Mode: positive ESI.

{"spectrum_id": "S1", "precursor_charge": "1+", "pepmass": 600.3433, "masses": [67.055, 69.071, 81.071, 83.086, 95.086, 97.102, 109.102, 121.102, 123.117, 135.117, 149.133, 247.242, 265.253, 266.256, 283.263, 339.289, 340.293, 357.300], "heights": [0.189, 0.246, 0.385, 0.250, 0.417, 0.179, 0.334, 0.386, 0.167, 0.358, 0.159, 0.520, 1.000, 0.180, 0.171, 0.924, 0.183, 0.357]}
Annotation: Tentatively the lipid SQMG 18:1 (C27H50O11S, [M+NH4]+). RT = 11.8 min.
Peak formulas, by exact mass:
357.300: C21H41O4+
339.289: C21H39O3+
283.263: C18H35O2+
265.253: C18H33O+
247.242: C18H31+
149.133: C11H17+
135.117: C10H15+
123.117: C9H15+
109.102: C8H13+
97.102: C7H13+
95.086: C7H11+
83.086: C6H11+
81.071: C6H9+
69.071: C5H9+
67.055: C5H7+

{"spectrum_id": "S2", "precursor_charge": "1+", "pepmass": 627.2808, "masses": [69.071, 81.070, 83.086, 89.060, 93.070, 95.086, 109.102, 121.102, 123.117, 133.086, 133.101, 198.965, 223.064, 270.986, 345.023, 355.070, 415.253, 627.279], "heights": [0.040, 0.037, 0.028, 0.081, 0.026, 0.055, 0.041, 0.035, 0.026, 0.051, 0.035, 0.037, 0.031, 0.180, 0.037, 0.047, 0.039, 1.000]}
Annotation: By mass alone: 133.101 C10H13+, 123.117 C9H15+, 109.102 C8H13+, 95.086 C7H11+, 93.070 C7H9+, 89.060 C4H9O2+, 83.086 C6H11+, 81.070 C6H9+, 69.071 C5H9+. Often a marker: 89.060 (polyethylene glycol unit); isomers are possible. RT = 11.8 min

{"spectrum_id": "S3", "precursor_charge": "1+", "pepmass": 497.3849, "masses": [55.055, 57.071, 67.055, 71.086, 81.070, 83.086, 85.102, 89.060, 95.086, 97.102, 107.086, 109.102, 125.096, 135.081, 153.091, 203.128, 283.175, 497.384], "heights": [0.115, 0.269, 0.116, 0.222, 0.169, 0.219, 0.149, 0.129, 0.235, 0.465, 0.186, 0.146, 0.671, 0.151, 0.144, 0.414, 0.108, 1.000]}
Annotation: Ion formula probably C29H53O6+. RT = 11.9 min.
Peak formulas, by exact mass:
497.384: C29H53O6+ precursor
203.128: C10H19O4+
153.091: C9H13O2+
135.081: C9H11O+
125.096: C8H13O+
109.102: C8H13+
107.086: C8H11+
97.102: C7H13+
95.086: C7H11+
85.102: C6H13+
83.086: C6H11+
81.070: C6H9+
71.086: C5H11+
67.055: C5H7+
57.071: C4H9+
55.055: C4H7+

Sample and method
Listed for the study as a whole: Synechococcus, environmental samples
MS platform: Q Exactive HF-X
Preparation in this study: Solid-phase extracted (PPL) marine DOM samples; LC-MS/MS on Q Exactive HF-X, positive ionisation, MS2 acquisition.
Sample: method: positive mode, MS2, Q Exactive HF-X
Study: DOM Interlab-LCMS 2021 - lab 18
Tags: DOM, Interlab LCMS
